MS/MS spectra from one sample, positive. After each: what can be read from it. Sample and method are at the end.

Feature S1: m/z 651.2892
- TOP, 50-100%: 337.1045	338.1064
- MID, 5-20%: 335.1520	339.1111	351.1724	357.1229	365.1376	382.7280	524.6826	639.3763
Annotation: [2M+Na]+ of C19H22O4; probably Platyphyllonol, O=C(CCc1ccc(O)cc1)CC(O)CCc1ccc(O)cc1 or a near isomer. Another ion of the same compound would help confirm this. Confidence 0.71. RT = 189 s

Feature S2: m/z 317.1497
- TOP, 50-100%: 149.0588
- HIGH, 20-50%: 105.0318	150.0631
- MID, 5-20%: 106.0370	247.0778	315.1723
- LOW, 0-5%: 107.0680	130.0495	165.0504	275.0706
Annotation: Fragments: 149.0588 C9H9O2+, 105.0318 C7H5O+. Best ion formula, uncertain: C17H21N2O4+. Confidence 0.57. RT = 214 s

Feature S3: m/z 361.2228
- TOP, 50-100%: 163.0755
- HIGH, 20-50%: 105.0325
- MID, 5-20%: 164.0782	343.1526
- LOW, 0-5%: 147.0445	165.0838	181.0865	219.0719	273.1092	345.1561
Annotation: Best ion formula, uncertain: C16H34NaO7+. Another ion of the same compound would help confirm this. Confidence 0.55. RT = 98 s

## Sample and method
Organism or sample type: Homo sapiens
MS platform: maXis
Study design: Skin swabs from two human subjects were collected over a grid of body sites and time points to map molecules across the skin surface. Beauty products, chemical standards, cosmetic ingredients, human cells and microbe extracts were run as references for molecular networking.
Material: skin swab
Study: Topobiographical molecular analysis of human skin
